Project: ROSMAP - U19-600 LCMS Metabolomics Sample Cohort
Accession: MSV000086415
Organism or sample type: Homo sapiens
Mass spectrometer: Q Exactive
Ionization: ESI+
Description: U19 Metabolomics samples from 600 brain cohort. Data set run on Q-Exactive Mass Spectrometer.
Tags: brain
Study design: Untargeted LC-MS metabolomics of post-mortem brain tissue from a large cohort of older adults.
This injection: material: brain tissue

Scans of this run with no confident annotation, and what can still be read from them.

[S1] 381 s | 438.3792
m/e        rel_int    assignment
57.0707    182        C4H9+
71.0862    166        C5H11+
85.1017    112        C6H13+
89.0602    999
90.0636    36
133.0860   681
134.0893   41
151.0966   55         C6H15O4+
177.1121   92
195.1228   37
239.1489   479        C10H23O6+
240.1523   61
421.3522   39
Ion C23H52NO6+, likely [M+NH4]+ of C23H48O6; structure open. Class: Organooxygen compounds. Estimated probability 0.90.
Structure candidates for C23H48O6 [M+NH4]+, most likely first: 2-[2-[2-[2-(2-tridecoxyethoxy)ethoxy]ethoxy]ethoxy]ethanol, CCCCCCCCCCCCCOCCOCCOCCOCCOCCO 13%; CCCCCCCCCCCC(C)OCCOCCOCCOCCOCCO (in silico) 8%; CCCCCCCC(CCCCC)OCCOCCOCCOCCOCCO 3%; not listed 76%

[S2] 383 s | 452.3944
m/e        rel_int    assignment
57.0707    360        C4H9+
71.0862    405        C5H11+
83.0862    66         C6H11+
85.1017    303        C6H13+
86.1053    32
89.0602    999
90.9773    57
91.8876    56
127.1487   32
133.0860   625
134.0895   58
151.0968   38
177.1126   90
195.1225   43         C8H19O5+
239.1487   326        C10H23O6+
240.1528   41
435.3687   71         C24H51O6+
Tentatively CCCCCCCCCCCCCCOCCOCCOCCOCCOCCO or a related isomer (C24H50O6, [M+NH4]+). Class: Organooxygen compounds. Estimated probability 0.54.
Structure candidates for C24H50O6 [M+NH4]+, most likely first: CCCCCCCCCCCCCCOCCOCCOCCOCCOCCO 54%; not listed 46%

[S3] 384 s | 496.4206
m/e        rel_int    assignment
57.0707    391        C4H9+
71.0862    400        C5H11+
73.0655    49         C4H9O+
85.0970    39
85.1017    256        C6H13+
89.0602    999
90.0636    40
91.8876    115
99.1174    52         C7H15+
111.9436   39
133.0860   574
138.9358   42
175.9453   44
177.1121   139
205.2131   40
243.7893   41
283.1747   250
294.8413   53
345.3281   49
370.7780   41
405.4818   42
479.3936   75
Tentatively 3,6,9,12,15,18-Hexaoxadotriacontan-1-ol, CCCCCCCCCCCCCCOCCOCCOCCOCCOCCOCCO or a related isomer (C26H54O7, [M+NH4]+). Class: Organooxygen compounds. Estimated probability 0.56.
Structure candidates for C26H54O7 [M+NH4]+, most likely first: 3,6,9,12,15,18-Hexaoxadotriacontan-1-ol, CCCCCCCCCCCCCCOCCOCCOCCOCCOCCOCCO 56%; not listed 44%

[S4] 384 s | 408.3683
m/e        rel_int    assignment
57.0707    448        C4H9+
71.0862    427        C5H11+
85.1017    263        C6H13+
89.0602    999
90.9775    60
91.8885    151
107.0707   66         C4H11O3+
110.8640   44
115.9363   48
133.0860   506
155.1810   45
177.1123   68
195.1227   705        C8H19O5+
196.1263   77
283.7759   48
391.3417   285        C22H47O5+
Tentatively 2-[2-[2-(2-tetradecoxyethoxy)ethoxy]ethoxy]ethanol, CCCCCCCCCCCCCCOCCOCCOCCOCCO or a related isomer (C22H46O5, [M+NH4]+). Class: Organooxygen compounds. Estimated probability 0.69.
Structure candidates for C22H46O5 [M+NH4]+, most likely first: 2-[2-[2-(2-tetradecoxyethoxy)ethoxy]ethoxy]ethanol, CCCCCCCCCCCCCCOCCOCCOCCOCCO 69%; not listed 31%

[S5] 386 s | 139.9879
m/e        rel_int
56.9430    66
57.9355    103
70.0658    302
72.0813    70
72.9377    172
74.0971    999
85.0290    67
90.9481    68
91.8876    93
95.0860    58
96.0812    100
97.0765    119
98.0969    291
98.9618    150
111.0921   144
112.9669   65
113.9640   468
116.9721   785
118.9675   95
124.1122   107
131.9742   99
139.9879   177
Reads as inorganic or metal-containing ion. This scan alone may not settle the call. Estimated probability 0.78.

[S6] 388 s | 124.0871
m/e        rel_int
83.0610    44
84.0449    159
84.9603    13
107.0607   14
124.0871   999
Ion formula probably C6H10N3+.

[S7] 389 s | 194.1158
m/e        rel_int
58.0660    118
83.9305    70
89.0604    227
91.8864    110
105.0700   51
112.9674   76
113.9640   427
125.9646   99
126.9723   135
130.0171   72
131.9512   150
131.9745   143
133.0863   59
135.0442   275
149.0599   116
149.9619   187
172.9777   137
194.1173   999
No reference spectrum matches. No confident formula. By mass alone: 133.0863 C6H13O3+, 105.0700 C8H9+, 89.0604 C4H9O2+. Possible markers: 89.0604 (polyethylene glycol unit).

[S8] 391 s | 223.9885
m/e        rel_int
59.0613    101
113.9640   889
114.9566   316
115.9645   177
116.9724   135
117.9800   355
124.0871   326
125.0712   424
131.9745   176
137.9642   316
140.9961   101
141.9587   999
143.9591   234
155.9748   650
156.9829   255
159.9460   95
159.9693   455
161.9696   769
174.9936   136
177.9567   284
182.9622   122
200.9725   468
Reads as inorganic or metal-containing ion. Estimated probability 0.80.

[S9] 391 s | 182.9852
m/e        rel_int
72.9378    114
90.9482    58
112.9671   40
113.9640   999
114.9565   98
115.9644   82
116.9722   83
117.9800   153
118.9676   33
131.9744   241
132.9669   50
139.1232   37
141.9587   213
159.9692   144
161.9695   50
Reads as inorganic or metal-containing ion. Estimated probability 0.80.

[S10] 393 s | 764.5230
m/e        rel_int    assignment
55.0550    69         C4H7+
57.0707    210        C4H9+
67.0550    157        C5H7+
69.0706    116        C5H9+
71.0862    161        C5H11+
79.0548    187        C6H7+
81.0706    183        C6H9+
83.0861    97         C6H11+
85.1017    109        C6H13+
86.0970    62         C5H12N+
91.0549    234        C7H7+
93.0704    146        C7H9+
95.0860    207        C7H11+
105.0703   90         C8H9+
109.1016   97         C8H13+
117.0701   99         C9H9+
119.0858   116        C9H11+
131.0858   197        C10H11+
184.0734   999        C5H15NO4P+
185.0769   198
186.0778   87
313.2735   61
Ion formula C43H75NO8P+; adduct and structure open. Class: Glycerophospholipids. This scan alone may not settle the call. Estimated probability 0.97.

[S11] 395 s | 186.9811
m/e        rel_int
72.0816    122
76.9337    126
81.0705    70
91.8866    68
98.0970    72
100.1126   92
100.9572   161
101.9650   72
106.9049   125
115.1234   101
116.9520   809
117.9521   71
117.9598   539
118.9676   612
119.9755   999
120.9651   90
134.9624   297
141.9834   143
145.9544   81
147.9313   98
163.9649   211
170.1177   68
Reads as inorganic or metal-containing ion. Estimated probability 0.80.

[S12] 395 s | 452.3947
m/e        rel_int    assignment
57.0707    38
71.0862    60         C5H11+
89.0603    999
90.0636    34
91.8873    36
133.0861   519
134.0894   42
151.0970   51         C6H15O4+
177.1122   81
195.1228   41         C8H19O5+
239.1490   483        C10H23O6+
240.1525   79
Likely CCCCCCCCCCCCCCOCCOCCOCCOCCOCCO or a close isomer (C24H50O6, [M+NH4]+). Class: Organooxygen compounds. Estimated probability 0.74.
Structure candidates for C24H50O6 [M+NH4]+, most likely first: CCCCCCCCCCCCCCOCCOCCOCCOCCOCCO 74%; not listed 26%

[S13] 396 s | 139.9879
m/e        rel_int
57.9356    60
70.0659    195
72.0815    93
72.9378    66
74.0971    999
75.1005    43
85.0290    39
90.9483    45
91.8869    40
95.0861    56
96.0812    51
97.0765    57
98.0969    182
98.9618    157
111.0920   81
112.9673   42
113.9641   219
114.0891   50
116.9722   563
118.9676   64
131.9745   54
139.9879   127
Reads as inorganic or metal-containing ion. This scan alone may not settle the call. Estimated probability 0.78.

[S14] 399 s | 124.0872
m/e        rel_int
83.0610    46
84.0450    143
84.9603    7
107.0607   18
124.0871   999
Ion formula C6H10N3+; adduct and structure open.

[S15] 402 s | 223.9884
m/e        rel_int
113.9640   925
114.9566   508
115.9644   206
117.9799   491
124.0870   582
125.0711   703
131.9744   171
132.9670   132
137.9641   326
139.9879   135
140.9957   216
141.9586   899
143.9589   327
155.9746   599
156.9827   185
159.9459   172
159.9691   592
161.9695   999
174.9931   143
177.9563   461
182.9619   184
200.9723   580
Reads as inorganic or metal-containing ion. Estimated probability 0.80.

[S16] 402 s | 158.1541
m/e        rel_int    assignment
55.9352    45
70.0659    201        C4H8N+
72.0815    606        C4H10N+
90.9771    936
91.8890    115
95.0861    141        C7H11+
97.0077    51
97.0654    67
98.0968    459        C6H12N+
102.0918   328        C5H12NO+
113.9640   61
115.1234   53
117.9599   73
128.9512   60
141.1388   181
158.1540   999        C9H20NO+ precursor
Ion C9H20NO+, likely [M+H]+ of C9H19NO; structure open. This scan alone may not settle the call. Estimated probability 0.84.
Structure candidates for C9H19NO [M+H]+, most likely first: N-(2-methylpropyl)pentanamide, CCCCC(=O)NCC(C)C 9%; 3-methyl-N-(2-methylpropyl)butanamide, CC(C)CNC(=O)CC(C)C 7%; N,N-dibutylformamide, CCCCN(C=O)CCCC 3%; not listed 81%

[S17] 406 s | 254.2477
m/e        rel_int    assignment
55.0550    118        C4H7+
57.0706    133        C4H9+
58.0660    64         C3H8N+
58.0740    50
60.0451    202        C2H6NO+
69.0706    426        C5H9+
71.0862    112        C5H11+
83.0861    396        C6H11+
88.0761    110        C4H10NO+
89.0602    82
91.8879    98
95.0860    75         C7H11+
97.1016    240        C7H13+
107.0609   66
111.1171   134        C8H15+
121.1014   91         C9H13+
147.1167   103
149.1331   95
212.2368   367        C14H30N+
254.2476   999        C16H32NO+ precursor
Ion C16H32NO+, likely [M+H]+ of C16H31NO; structure open. Estimated probability 0.78.

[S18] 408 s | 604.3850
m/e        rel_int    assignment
61.8862    44
70.0466    47
71.0545    48
87.0446    382        C4H7O2+
89.0603    54
121.0650   182        C8H9O+
163.0756   50         C10H11O2+
167.1417   60
177.1273   999        C12H17O+ (*Cc1cc(C)c(O)c(C(C)(C)C)c1)
178.1309   143
178.9926   59
182.1733   48
207.1016   419        C12H15O3+
226.2871   59
263.1642   437        C16H23O3+ (*CCOC(=O)CCc1cc(C)c(O)c(C(C)(C)C)c1)
264.1672   149
507.5161   65
Likely Cc1cc(CCC(=O)OCCOCCOCCOC(=O)CCc2cc(C)c(O)c(C(C)(C)C)c2)cc(C(C)(C)C)c1O (C34H50O8, [M+NH4]+). Class: Benzene and substituted derivatives. Estimated probability 0.84.
Structure candidates for C34H50O8 [M+NH4]+, most likely first: Cc1cc(CCC(=O)OCCOCCOCCOC(=O)CCc2cc(C)c(O)c(C(C)(C)C)c2)cc(C(C)(C)C)c1O 84%; not listed 16%

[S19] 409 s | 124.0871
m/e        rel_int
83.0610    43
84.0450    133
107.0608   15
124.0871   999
Ion formula C6H10N3+; adduct and structure open.

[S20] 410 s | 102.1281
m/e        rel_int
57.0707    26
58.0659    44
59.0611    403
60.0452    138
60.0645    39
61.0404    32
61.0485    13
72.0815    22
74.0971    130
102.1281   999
Ion formula C6H16N+; adduct and structure open.

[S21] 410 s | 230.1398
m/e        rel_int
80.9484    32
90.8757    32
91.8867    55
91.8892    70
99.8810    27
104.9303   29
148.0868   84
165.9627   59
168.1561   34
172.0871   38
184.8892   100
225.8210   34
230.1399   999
Ion formula C12H16N5+; adduct and structure open. This scan alone may not settle the call.

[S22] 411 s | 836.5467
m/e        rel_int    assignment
57.0707    255        C4H9+
67.0550    164        C5H7+
69.0705    74         C5H9+
71.0862    179        C5H11+
79.0548    160        C6H7+
81.0705    202        C6H9+
85.1019    61         C6H13+
86.0970    221        C5H12N+
91.0547    158        C7H7+
91.8870    170
93.0704    147        C7H9+
95.0860    160        C7H11+
105.0701   91         C8H9+
107.0858   73         C8H11+
109.1016   81         C8H13+
117.0700   72         C9H9+
119.0856   101        C9H11+
131.0856   81         C10H11+
146.9816   143
184.0733   999        C5H15NO4P+
185.0767   82
390.7279   65
Ion C46H79NO10P+, likely [M+H]+ of C46H78NO10P; structure open. Class: Glycerophospholipids. Estimated probability 0.90.
